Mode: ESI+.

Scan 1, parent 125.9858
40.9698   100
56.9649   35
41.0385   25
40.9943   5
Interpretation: Likely inorganic or metal-containing ion. (p = 0.80). Observed at 686 s.

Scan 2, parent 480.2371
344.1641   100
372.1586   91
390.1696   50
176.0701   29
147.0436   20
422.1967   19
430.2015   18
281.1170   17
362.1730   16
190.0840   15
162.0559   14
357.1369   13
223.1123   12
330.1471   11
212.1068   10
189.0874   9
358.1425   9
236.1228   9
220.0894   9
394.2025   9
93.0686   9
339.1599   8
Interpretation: Likely formula C28H33NO6 ([M+H]+, ion C28H34NO6+). (p = 0.74). Observed at 691 s.
Assigned peaks: 147.0436 C9H7O2+ | 176.0701 C10H10NO2+ | 212.1068 C14H14NO+ | 223.1123 C16H15O+ | 281.1170 C18H17O3+ | 330.1471 C22H20NO2+ | 339.1599 C21H23O4+ | 344.1641 C23H22NO2+ | 362.1730 C23H24NO3+ | 390.1696 C24H24NO4+ (loss of C4H10O2) | 394.2025 C24H28NO4+ (loss of C4H6O2) | 422.1967 C25H28NO5+ (loss of C3H6O) | 430.2015 C27H28NO4+ (loss of CH6O2)

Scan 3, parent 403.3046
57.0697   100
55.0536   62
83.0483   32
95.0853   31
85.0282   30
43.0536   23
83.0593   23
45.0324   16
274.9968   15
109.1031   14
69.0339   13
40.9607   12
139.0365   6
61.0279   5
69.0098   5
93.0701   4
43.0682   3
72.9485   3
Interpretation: [M+H]+ of C22H42O6; a weak lead is Span 40, CCCCCCCCCCCCCCCC(=O)OCC(O)C1OCC(O)C1O or something close to it. (p = 0.55). Observed at 695 s.
Assigned peaks: 43.0536 C3H7+ | 45.0324 C2H5O+ | 55.0536 C4H7+ | 57.0697 C4H9+ | 61.0279 C2H5O2+ | 69.0339 C4H5O+ | 83.0483 C5H7O+ | 85.0282 C4H5O2+ | 93.0701 C7H9+ | 95.0853 C7H11+
Candidates for C22H42O6 [M+H]+, with the chance of each: Span 40, CCCCCCCCCCCCCCCC(=O)OCC(O)C1OCC(O)C1O: 33% | not listed: 67%

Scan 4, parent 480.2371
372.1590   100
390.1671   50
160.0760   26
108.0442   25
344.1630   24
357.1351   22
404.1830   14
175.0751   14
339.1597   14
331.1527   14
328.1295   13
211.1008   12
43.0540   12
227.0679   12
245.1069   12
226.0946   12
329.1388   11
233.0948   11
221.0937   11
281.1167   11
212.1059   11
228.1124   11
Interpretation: Tentative composition C28H34NO6+. A better scan would help confirm this. Observed at 692 s.

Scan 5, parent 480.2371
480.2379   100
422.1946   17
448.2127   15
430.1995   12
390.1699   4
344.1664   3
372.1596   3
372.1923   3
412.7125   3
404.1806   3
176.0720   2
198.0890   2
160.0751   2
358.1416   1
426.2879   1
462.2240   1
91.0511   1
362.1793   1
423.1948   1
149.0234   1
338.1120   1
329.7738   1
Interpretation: Likely formula C28H33NO6 ([M+H]+, ion C28H34NO6+). (p = 0.73). Observed at 692 s.
Assigned peaks: 149.0234 C8H5O3+ | 160.0751 C10H10NO+ | 198.0890 C10H14O4+• | 372.1923 C22H28O5+• | 390.1699 C24H24NO4+ (loss of C4H10O2) | 422.1946 C25H28NO5+ (loss of C3H6O) | 430.1995 C27H28NO4+ (loss of CH6O2) | 448.2127 C27H30NO5+ (loss of CH4O) | 480.2379 precursor

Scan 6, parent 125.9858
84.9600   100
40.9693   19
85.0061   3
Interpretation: Likely inorganic or metal-containing ion. (p = 0.65). Observed at 692 s.

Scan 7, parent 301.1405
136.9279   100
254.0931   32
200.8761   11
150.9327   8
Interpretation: Ion formula C16H22NaO4+; adduct and structure open. A better scan would help confirm this. Some main peaks are unassigned, so the spectrum may be mixed. Observed at 688 s.

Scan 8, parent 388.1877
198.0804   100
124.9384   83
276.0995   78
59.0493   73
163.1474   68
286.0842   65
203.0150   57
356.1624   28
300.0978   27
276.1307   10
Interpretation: Likely formula C23H27NO3 ([M+Na]+, ion C23H27NNaO3+). This ion alone may not settle the call. (p = 0.87). Observed at 700 s.
Assigned peaks: 59.0493 C3H7O+ | 163.1474 C12H19+ | 276.0995 C16H15NNaO2+ | 286.0842 C17H13NNaO2+ | 300.0978 C18H15NNaO2+ (loss of C5H12O) | 356.1624 C22H23NNaO2+ (loss of CH4O)

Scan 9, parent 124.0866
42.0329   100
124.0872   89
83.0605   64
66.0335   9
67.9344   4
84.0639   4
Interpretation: Ion formula C6H10N3+; adduct and structure open. A better scan would help confirm this. (p = 0.98). Observed at 690 s.
Assigned peaks: 42.0329 C2H4N+ (loss of C4H6N2) | 66.0335 C4H4N+ (loss of C2H6N2) | 83.0605 C4H7N2+ (loss of C2H3N) | 124.0872 precursor

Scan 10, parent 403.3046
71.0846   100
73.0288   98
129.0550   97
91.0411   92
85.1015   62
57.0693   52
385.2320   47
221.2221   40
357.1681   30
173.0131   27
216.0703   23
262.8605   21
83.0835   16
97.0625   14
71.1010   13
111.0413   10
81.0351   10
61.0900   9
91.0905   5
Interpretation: [M+H]+ of C22H42O6; a weak lead is Span 40, CCCCCCCCCCCCCCCC(=O)OCC(O)C1OCC(O)C1O or something close to it. (p = 0.55). Observed at 695 s.
Assigned peaks: 57.0693 C4H9+ | 71.0846 C5H11+ | 73.0288 C3H5O2+ | 85.1015 C6H13+ | 129.0550 C6H9O3+
Candidates, with the chance of each: Span 40, CCCCCCCCCCCCCCCC(=O)OCC(O)C1OCC(O)C1O as [M+H]+: 33% | 2,3,4,5,6-pentahydroxyhexyl hexadecanoate, CCCCCCCCCCCCCCCC(=O)OCC(O)C(O)C(O)C(O)CO as [M+H-H2O]+: 5% | CC(C)CCCCCCCCCCCCC(=O)OC(CO)C1OCC(O)C1O as [M+H]+: 4% | CCCCCCCCCCCCCCCC(=O)OC(CO)C1OCC(O)C1O as [M+H]+: 3% | not listed: 55%

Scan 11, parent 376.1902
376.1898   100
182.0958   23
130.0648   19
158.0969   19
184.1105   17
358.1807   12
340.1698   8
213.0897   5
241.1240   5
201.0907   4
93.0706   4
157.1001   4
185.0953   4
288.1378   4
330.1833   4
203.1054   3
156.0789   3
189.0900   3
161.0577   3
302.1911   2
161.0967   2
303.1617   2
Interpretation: Likely formula C24H25NO3 ([M+H]+, ion C24H26NO3+). (p = 0.83). Observed at 705 s.
Assigned peaks: 93.0706 C7H9+ | 130.0648 C9H8N+ | 157.1001 C12H13+ | 158.0969 C11H12N+ | 161.0967 C11H13O+ | 182.0958 C13H12N+ | 185.0953 C13H13O+ | 189.0900 C12H13O2+ | 201.0907 C13H13O2+ | 203.1054 C13H15O2+ | 213.0897 C14H13O2+ | 288.1378 C20H18NO+ (loss of C4H8O2) | 302.1911 C22H24N+ (loss of C2H2O3) | 303.1617 C21H21NO+• | 330.1833 C23H24NO+ (loss of CH2O2) | 340.1698 C24H22NO+ (loss of 2 H2O) | 358.1807 C24H24NO2+ (loss of H2O) | 376.1898 precursor

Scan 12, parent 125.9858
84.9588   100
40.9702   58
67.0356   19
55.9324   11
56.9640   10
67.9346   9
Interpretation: Likely inorganic or metal-containing ion. (p = 0.80). Observed at 690 s.

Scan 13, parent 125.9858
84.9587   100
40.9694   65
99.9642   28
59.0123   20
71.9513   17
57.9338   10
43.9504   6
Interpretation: Likely inorganic or metal-containing ion. A better scan would help confirm this. (p = 0.78). Observed at 702 s.

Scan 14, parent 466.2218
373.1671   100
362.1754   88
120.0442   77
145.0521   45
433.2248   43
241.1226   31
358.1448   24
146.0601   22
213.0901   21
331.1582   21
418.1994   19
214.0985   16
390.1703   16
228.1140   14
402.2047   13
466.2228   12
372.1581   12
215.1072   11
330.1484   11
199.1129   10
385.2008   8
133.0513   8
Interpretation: Likely formula C27H31NO6 ([M+H]+, ion C27H32NO6+). (p = 0.82). Observed at 706 s.
Assigned peaks: 120.0442 C7H6NO+ | 145.0521 C9H7NO+• | 146.0601 C9H8NO+ | 213.0901 C14H13O2+ | 214.0985 C14H14O2+• | 215.1072 C14H15O2+ | 228.1140 C15H16O2+• | 241.1226 C16H17O2+ | 330.1484 C22H20NO2+ | 362.1754 C23H24NO3+ | 372.1581 C24H22NO3+ (loss of C3H10O3) | 373.1671 C24H23NO3+• | 385.2008 C23H29O5+ (loss of C4H3NO) | 390.1703 C24H24NO4+ (loss of C3H8O2) | 402.2047 C26H28NO3+ (loss of CH2O2 + H2O) | 418.1994 C26H28NO4+ (loss of CH4O2) | 466.2228 precursor

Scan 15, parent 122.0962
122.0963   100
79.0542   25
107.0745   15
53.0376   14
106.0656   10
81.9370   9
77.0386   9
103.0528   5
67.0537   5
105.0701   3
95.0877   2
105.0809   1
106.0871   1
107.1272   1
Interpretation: Ion formula C8H12N+; adduct and structure open. A better scan would help confirm this. (p = 0.98). Observed at 696 s.
Assigned peaks: 53.0376 C4H5+ (loss of C4H7N) | 67.0537 C5H7+ (loss of C3H5N) | 77.0386 C6H5+ (loss of C2H7N) | 79.0542 C6H7+ (loss of C2H5N) | 105.0701 C8H9+ (loss of NH3) | 106.0656 C7H8N+ (loss of CH4) | 122.0963 precursor

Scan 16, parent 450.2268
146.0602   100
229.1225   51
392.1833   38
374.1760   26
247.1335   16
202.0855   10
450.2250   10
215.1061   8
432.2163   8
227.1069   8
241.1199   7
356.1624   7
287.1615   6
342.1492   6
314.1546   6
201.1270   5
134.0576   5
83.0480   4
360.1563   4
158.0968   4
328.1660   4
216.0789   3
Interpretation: Likely formula C27H31NO5 ([M+H]+, ion C27H32NO5+). (p = 0.83). Observed at 703 s.
Assigned peaks: 83.0480 C5H7O+ | 146.0602 C9H8NO+ | 201.1270 C14H17O+ | 202.0855 C12H12NO2+ | 215.1061 C14H15O2+ | 227.1069 C15H15O2+ | 229.1225 C15H17O2+ | 247.1335 C15H19O3+ | 314.1546 C22H20NO+ | 356.1624 C24H22NO2+ (loss of C3H10O3) | 374.1760 C24H24NO3+ (loss of C3H8O2) | 392.1833 C24H26NO4+ (loss of C3H6O) | 432.2163 C27H30NO4+ (loss of H2O) | 450.2250 precursor

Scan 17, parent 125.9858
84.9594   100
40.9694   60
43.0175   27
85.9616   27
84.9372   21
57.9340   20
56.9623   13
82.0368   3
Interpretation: Likely inorganic or metal-containing ion. (p = 0.80). Observed at 686 s.

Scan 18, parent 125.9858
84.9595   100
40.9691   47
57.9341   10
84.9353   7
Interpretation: Likely inorganic or metal-containing ion. A better scan would help confirm this. (p = 0.78). Observed at 692 s.

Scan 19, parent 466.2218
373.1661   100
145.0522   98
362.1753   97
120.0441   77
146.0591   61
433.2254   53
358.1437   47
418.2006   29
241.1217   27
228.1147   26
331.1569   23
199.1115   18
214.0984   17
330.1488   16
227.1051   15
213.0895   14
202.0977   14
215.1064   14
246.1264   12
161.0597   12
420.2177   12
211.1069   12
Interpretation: Likely formula C27H31NO6 ([M+H]+, ion C27H32NO6+). (p = 0.82). Observed at 704 s.
Assigned peaks: 120.0441 C7H6NO+ | 145.0522 C9H7NO+• | 146.0591 C9H8NO+ | 161.0597 C10H9O2+ | 199.1115 C14H15O+ | 202.0977 C13H14O2+• | 214.0984 C14H14O2+• | 215.1064 C14H15O2+ | 228.1147 C15H16O2+• | 241.1217 C16H17O2+ | 246.1264 C18H16N+ | 330.1488 C22H20NO2+ | 331.1569 C22H21NO2+• | 362.1753 C23H24NO3+ | 373.1661 C24H23NO3+• | 418.2006 C26H28NO4+ (loss of CH4O2) | 420.2177 C26H30NO4+ (loss of CH2O2)

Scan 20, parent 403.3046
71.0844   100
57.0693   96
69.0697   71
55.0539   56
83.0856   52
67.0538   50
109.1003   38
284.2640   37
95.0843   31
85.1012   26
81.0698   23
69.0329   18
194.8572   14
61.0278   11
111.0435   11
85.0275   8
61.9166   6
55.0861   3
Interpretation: Likely formula C22H42O6 ([M+H]+, ion C22H43O6+). (p = 0.81). Observed at 693 s.
Assigned peaks: 55.0539 C4H7+ | 57.0693 C4H9+ | 61.0278 C2H5O2+ | 67.0538 C5H7+ | 69.0329 C4H5O+ | 69.0697 C5H9+ | 71.0844 C5H11+ | 81.0698 C6H9+ | 83.0856 C6H11+ | 85.0275 C4H5O2+ | 85.1012 C6H13+ | 109.1003 C8H13+ | 111.0435 C6H7O2+
Candidates for C22H42O6 [M+H]+, with the chance of each: Span 40, CCCCCCCCCCCCCCCC(=O)OCC(O)C1OCC(O)C1O: 13% | (2-carboxyoxy-3-hydroxypropyl) octadecanoate, CCCCCCCCCCCCCCCCCC(=O)OCC(CO)OC(=O)O: 5% | not listed: 82%

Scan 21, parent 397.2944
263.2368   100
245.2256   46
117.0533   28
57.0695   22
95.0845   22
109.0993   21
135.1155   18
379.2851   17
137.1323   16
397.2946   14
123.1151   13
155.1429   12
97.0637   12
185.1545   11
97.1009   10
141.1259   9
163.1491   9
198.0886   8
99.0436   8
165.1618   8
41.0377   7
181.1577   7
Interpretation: Tentative composition C23H41O5+. Observed at 698 s.
Assigned peaks: 41.0377 C3H5+ | 57.0695 C4H9+ | 95.0845 C7H11+ | 97.0637 C6H9O+ | 97.1009 C7H13+ | 99.0436 C5H7O2+ | 137.1323 C10H17+ | 155.1429 C10H19O+ | 181.1577 C12H21O+ | 245.2256 C18H29+ | 263.2368 C18H31O+ | 379.2851 C23H39O4+ (loss of H2O) | 397.2946 precursor

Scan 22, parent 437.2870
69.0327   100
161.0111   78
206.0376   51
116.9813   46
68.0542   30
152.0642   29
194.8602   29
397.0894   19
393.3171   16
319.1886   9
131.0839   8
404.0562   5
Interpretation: Ion formula C23H42NaO6+; adduct and structure open. This ion alone may not settle the call. Observed at 699 s.

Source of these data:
Organism: Aspergillus section Flavi
MS platform: Agilent Quadrupole Time-of-Flight LC/MS
Material: agar culture plugs
Extract: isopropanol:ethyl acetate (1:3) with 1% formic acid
Time: 7 days
Medium: Czapek yeast agar (CYA)
Study: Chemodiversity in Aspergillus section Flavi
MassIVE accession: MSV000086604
